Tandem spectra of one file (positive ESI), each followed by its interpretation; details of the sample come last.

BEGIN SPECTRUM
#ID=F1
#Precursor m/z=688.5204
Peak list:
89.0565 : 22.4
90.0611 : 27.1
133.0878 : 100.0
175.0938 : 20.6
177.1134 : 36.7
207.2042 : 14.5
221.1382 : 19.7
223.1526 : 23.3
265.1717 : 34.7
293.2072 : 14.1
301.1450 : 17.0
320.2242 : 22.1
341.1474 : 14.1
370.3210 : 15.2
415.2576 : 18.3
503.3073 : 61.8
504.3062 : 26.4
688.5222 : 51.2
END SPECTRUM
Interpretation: Not annotated. Retention time: 7.5 min.

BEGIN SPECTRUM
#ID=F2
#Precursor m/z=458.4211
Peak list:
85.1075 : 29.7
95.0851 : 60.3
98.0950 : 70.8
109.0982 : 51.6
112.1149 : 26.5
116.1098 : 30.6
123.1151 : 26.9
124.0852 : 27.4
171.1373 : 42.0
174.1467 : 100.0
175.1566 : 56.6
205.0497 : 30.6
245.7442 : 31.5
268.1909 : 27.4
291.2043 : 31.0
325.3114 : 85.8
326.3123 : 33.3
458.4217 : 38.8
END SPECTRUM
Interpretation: Ion formula probably C27H56NO4+. Retention time: 8.7 min.

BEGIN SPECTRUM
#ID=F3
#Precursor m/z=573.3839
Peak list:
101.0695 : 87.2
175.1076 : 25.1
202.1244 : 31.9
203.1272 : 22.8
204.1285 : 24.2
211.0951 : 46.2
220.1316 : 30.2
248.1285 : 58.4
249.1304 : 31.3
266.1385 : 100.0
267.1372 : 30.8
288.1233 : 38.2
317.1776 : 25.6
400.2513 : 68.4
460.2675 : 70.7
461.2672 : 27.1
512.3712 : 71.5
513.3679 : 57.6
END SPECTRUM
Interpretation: No confident match or formula. Retention time: 10.0 min.

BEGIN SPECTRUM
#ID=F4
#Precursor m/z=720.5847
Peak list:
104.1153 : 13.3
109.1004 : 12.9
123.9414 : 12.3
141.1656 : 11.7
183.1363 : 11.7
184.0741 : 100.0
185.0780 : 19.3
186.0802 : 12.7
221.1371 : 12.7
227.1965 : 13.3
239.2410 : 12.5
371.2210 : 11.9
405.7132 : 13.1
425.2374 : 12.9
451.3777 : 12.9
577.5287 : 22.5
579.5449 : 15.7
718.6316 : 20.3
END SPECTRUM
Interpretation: Not annotated. Retention time: 12.6 min.

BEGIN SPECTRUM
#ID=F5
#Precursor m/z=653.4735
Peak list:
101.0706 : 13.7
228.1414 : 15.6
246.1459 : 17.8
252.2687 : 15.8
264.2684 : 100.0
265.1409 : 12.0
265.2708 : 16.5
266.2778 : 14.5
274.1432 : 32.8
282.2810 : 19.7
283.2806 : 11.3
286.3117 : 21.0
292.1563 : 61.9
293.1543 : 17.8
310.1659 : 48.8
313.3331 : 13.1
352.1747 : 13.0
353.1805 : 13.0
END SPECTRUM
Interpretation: Ranked ion formulas (unconfirmed): C36H65N2O8+ (score 0.30, explains 76%). Small ions: 101.0706 C4H9N2O+. Retention time: 10.1 min.

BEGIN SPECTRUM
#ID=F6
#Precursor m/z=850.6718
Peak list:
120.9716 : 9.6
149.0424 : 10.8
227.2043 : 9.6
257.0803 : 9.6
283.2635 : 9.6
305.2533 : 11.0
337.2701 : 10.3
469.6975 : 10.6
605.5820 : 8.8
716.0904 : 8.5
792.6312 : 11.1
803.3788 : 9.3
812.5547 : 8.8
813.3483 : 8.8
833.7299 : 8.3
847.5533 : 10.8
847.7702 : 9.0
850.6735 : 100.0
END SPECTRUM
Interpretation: Composition C48H93NNaO9+; not identified further. Another ion of the same compound would help confirm this. Retention time: 12.5 min.

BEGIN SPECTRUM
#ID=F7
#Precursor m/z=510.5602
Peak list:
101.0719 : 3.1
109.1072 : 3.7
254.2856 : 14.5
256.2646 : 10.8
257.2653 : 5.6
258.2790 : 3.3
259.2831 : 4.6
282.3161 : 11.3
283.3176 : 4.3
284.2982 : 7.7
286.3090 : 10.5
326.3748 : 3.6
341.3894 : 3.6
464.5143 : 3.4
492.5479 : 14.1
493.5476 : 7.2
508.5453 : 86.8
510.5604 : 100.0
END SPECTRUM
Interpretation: Ranked ion formulas (unconfirmed): C34H72NO+ (score 0.82, explains 42%). If right, neutral C34H71NO, [M+H]+. Assuming C34H72NO+: peaks explained: 282.3161 C19H40N+, 256.2646 C16H34NO+, 254.2856 C17H36N+. Retention time: 12.7 min.

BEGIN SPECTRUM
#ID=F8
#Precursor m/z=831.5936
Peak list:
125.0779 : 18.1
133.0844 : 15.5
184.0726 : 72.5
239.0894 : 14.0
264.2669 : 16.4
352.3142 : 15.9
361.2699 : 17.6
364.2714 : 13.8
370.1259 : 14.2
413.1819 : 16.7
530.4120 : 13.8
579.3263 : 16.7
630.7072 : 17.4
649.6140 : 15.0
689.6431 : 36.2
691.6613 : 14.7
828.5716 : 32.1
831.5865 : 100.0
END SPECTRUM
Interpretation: Not annotated. Retention time: 11.5 min.

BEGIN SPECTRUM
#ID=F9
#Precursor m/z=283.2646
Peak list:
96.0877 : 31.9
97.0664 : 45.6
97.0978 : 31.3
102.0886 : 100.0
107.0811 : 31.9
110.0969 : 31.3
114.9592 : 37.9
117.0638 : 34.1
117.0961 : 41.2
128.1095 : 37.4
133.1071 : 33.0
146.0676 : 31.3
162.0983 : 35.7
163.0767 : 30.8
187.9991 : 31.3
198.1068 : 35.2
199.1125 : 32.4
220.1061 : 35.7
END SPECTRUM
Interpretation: Unknown. Retention time: 9.2 min.

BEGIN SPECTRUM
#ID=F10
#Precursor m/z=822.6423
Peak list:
108.0212 : 4.3
119.9464 : 4.9
183.9063 : 4.2
184.0738 : 100.0
185.0757 : 7.3
186.0764 : 4.1
227.2062 : 4.0
480.8002 : 4.3
481.2624 : 4.4
502.5107 : 4.8
546.4356 : 4.0
549.6232 : 4.6
634.5744 : 5.3
646.6192 : 4.3
762.5807 : 5.9 C45H81NO6P+
819.6107 : 7.7
820.6632 : 7.4
822.6426 : 35.7 C48H89NO7P+ (precursor)
END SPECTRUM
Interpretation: Probably PC O-40:5, C48H88NO7P, as [M+H]+. A better scan would help confirm this. (p = 0.83). Retention time: 10.3 min.

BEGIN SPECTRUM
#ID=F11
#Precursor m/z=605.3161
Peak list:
141.0663 : 9.4
144.0998 : 8.3
205.0355 : 8.3
215.1458 : 12.5
223.0506 : 27.0 C4H17O6P2+
239.2501 : 10.1
241.0648 : 19.1
243.1778 : 10.9
271.2079 : 22.9
279.1136 : 100.0
280.1147 : 12.5
281.1230 : 14.7
297.1248 : 11.1
299.1376 : 8.5
335.1729 : 22.1
493.1880 : 9.0
532.5663 : 8.3
602.4982 : 8.5
END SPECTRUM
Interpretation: Tentatively Bis (2,4-di-tert-butylphenyl) pentaerythritol diphosphite, CC(C)(C)c1ccc(OP2OCC3(CO2)COP(Oc2ccc(C(C)(C)C)cc2C(C)(C)C)OC3)c(C(C)(C)C)c1 (C33H50O6P2, [M+H]+). Likely class: Benzene and substituted derivatives. (p = 0.60). Retention time: 11.6 min.
Candidates for C33H50O6P2 [M+H]+, with the chance of each: Bis (2,4-di-tert-butylphenyl) pentaerythritol diphosphite, CC(C)(C)c1ccc(OP2OCC3(CO2)COP(Oc2ccc(C(C)(C)C)cc2C(C)(C)C)OC3)c(C(C)(C)C)c1, p=60%; CC(C)(C)c1ccc(C(C)(C)C)c(OP2OCC3(CO2)COP(Oc2cc(C(C)(C)C)ccc2C(C)(C)C)OC3)c1, p=4%; none of these, p=36%

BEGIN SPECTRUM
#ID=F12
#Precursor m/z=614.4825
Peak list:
89.0588 : 26.5
119.9438 : 8.8
131.0723 : 9.1
133.0853 : 100.0 C6H13O3+
134.0876 : 11.2
135.1026 : 10.2 C6H15O3+
177.1121 : 40.1 C8H17O4+
262.8906 : 9.5
265.1641 : 12.8 C12H25O6+
299.2560 : 9.7
319.2126 : 9.2 C16H31O6+
321.2339 : 11.0
344.2337 : 9.5
349.1860 : 10.2
371.2274 : 13.1 C16H35O9+
415.2532 : 45.1 C18H39O10+
416.2601 : 19.0
614.4883 : 13.0 C31H68NO10+ (precursor)
END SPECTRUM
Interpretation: Likely formula C31H64O10 ([M+NH4]+, ion C31H68NO10+). Likely class: Organooxygen compounds. (p = 0.75). Retention time: 7.9 min.
Candidates for C31H64O10 [M+NH4]+, with the chance of each: CCCCCCCCCCCCCOCCOCCOCCOCCOCCOCCOCCOCCOCCO, p=19%; CC(C)CCCCCCCCCCOCCOCCOCCOCCOCCOCCOCCOCCOCCO, p=4%; none of these, p=77%

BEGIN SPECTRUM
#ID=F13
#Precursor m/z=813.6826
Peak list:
125.0022 : 8.4
135.0914 : 6.8 C8H11N2+
183.9141 : 9.1
184.0744 : 100.0
185.0760 : 10.8
264.2654 : 8.3
297.1565 : 6.8 C11H26N2O5P+
304.1220 : 6.6
313.2792 : 7.6
437.1973 : 14.6
438.2013 : 7.5
456.1741 : 7.5
551.4984 : 8.7
581.0110 : 6.8
589.3586 : 7.7
605.6014 : 6.3
647.2324 : 6.6
810.5963 : 7.0
END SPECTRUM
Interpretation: Probably SM 42:2;O2, C47H93N2O6P, as [M+H]+. (p = 0.76). Retention time: 6.6 min.

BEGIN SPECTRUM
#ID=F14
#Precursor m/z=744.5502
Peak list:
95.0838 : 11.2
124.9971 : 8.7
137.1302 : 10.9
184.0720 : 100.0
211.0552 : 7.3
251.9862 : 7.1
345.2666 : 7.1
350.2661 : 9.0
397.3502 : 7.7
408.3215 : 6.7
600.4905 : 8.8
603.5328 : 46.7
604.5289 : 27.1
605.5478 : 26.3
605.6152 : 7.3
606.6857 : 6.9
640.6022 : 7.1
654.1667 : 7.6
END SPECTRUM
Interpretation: Ion formula probably C41H79NO8P+. Retention time: 7.6 min.

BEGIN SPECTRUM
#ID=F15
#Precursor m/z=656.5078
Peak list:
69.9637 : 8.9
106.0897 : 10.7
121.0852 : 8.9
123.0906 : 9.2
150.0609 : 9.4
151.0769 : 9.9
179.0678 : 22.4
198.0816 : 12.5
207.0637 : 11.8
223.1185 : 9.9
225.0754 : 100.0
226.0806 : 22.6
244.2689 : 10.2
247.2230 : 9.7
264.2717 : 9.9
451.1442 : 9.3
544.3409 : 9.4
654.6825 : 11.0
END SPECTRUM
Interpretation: Ion formula probably C37H70NO8+. A better scan would help confirm this. Retention time: 11.9 min.

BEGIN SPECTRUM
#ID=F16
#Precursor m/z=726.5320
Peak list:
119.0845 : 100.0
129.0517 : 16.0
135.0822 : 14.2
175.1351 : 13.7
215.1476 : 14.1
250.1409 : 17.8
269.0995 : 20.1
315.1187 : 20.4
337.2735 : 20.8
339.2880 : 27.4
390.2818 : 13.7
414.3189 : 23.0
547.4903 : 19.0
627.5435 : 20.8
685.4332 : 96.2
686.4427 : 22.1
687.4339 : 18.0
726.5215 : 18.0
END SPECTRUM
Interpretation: Not annotated. Retention time: 11.8 min.

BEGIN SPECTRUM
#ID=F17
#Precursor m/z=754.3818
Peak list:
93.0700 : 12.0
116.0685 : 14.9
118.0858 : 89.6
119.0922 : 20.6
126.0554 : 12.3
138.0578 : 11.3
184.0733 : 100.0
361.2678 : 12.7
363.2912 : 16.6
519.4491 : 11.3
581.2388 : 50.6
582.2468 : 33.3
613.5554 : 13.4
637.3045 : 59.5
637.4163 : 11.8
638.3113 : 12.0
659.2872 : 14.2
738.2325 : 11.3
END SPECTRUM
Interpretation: Small ions: 126.0554 C6H8NO2+, 118.0858 C5H12NO2+, 93.0700 C7H9+. Retention time: 8.8 min.

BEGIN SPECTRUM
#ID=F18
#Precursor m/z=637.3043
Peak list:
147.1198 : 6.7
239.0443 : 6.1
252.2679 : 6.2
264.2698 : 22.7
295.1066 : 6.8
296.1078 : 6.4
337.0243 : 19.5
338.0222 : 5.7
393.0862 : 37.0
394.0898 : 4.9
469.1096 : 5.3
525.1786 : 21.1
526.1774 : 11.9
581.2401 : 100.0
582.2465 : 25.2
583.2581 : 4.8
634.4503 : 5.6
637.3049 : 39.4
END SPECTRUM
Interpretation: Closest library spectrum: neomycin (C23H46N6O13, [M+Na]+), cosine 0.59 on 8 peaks; too weak to name it. Retention time: 8.5 min.

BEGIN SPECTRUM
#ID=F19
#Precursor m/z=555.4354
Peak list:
101.0707 : 17.8 C4H9N2O+
162.1296 : 14.5
181.1194 : 14.1 C6H17N2O4+
190.1231 : 28.2 C12H16NO+
197.0853 : 15.2
206.1182 : 14.7 C12H16NO2+
208.1330 : 32.2 C12H18NO2+
234.1121 : 16.1 C13H16NO3+
236.1281 : 88.6 C13H18NO3+
237.1332 : 13.8
252.1222 : 21.3 C13H18NO4+
254.1384 : 100.0 C13H20NO4+
255.1432 : 21.7
270.2787 : 46.9 C17H36NO+
271.2857 : 14.2
311.2933 : 32.5
498.3510 : 17.0
552.6351 : 18.5
END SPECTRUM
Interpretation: Ion formula probably C31H59N2O6+. Another ion of the same compound would help confirm this. (p = 0.54). Retention time: 9.9 min.

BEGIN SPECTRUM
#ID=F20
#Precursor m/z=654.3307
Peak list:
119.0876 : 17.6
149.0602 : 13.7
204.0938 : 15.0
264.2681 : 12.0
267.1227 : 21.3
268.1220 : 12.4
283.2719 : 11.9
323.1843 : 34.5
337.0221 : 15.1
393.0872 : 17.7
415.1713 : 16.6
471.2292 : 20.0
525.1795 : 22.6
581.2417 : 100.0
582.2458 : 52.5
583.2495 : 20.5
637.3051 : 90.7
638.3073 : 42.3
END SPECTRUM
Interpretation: Mass differences fit NH3 to 637.3051. Retention time: 8.5 min.

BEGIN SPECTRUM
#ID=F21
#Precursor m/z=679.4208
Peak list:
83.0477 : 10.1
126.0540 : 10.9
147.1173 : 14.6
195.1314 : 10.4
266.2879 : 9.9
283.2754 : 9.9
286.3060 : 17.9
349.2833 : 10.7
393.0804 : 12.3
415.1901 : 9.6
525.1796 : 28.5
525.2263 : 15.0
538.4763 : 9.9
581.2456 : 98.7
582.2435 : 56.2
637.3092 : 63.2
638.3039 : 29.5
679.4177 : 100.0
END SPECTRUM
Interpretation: Ion formula probably C39H60NaO8+. Another ion of the same compound would help confirm this. Some main peaks are unassigned, so the spectrum may be mixed. Retention time: 8.6 min.

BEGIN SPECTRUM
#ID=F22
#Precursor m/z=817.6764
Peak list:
50.9612 : 5.5
124.9987 : 8.6 C4HN2O3+
166.0960 : 5.0
184.0736 : 100.0
185.0738 : 17.7
186.0833 : 7.5
221.1395 : 5.6
241.1226 : 5.2 C16H17O2+
320.1206 : 5.7
391.2767 : 4.8
456.2801 : 5.7
494.3707 : 4.7
633.5953 : 7.9
637.6494 : 4.7 C42H85O3+
645.6049 : 4.9
673.6169 : 6.3
757.5294 : 5.1
817.6871 : 14.0 C46H94N2O7P+ (precursor)
END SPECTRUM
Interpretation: Ion formula probably C46H94N2O7P+. (p = 0.58). Retention time: 11.4 min.

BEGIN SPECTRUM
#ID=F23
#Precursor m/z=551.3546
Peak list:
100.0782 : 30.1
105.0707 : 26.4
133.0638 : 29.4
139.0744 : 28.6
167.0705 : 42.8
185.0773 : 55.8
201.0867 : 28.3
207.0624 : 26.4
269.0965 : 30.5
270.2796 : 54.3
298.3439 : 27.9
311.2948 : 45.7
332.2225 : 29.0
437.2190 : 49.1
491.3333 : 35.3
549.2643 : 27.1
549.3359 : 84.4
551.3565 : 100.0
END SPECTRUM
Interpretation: Mass differences fit C2H4O2 to 491.3333. Small ions: 105.0707 C8H9+. Retention time: 9.6 min.

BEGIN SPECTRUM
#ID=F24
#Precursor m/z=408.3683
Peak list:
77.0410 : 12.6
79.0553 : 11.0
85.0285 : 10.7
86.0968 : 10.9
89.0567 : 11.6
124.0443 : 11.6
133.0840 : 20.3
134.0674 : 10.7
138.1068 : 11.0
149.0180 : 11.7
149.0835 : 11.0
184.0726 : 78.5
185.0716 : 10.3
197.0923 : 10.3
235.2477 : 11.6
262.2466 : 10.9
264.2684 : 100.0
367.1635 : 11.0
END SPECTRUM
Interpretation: Small ions: 86.0968 C5H12N+, 85.0285 C4H5O2+. Retention time: 8.5 min.

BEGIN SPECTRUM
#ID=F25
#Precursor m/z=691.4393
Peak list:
205.0845 : 7.7 C10H14NaO3+
223.0966 : 9.3 C12H15O4+
233.0810 : 7.5 C13H13O4+
251.0909 : 25.2 C13H15O5+
252.0945 : 10.0
269.1028 : 28.2 C13H17O6+
308.1532 : 8.9
325.1651 : 7.2 C17H25O6+
326.1779 : 5.4
519.2910 : 6.5 C27H44NaO8+
571.4060 : 5.1
579.3163 : 5.6 C29H48NaO10+
631.4189 : 21.6 C35H60NaO8+
632.4235 : 9.4
688.4759 : 12.2
688.6207 : 5.3
689.4821 : 20.0
691.4397 : 100.0 C37H64NaO10+ (precursor)
END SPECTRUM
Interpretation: Ion formula probably C37H64NaO10+. (p = 0.58). Retention time: 10.5 min.

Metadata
Instrument: maXis
Study design: Co-cultures of cystic fibrosis sputum samples with fermented food samples were grown in the WinCF system. Designs include fermented foods alone, sputum alone, sputum with food, and fermented foods at varying pH.
Run type: blank
Project: CF Sputum vs. Food
Accession: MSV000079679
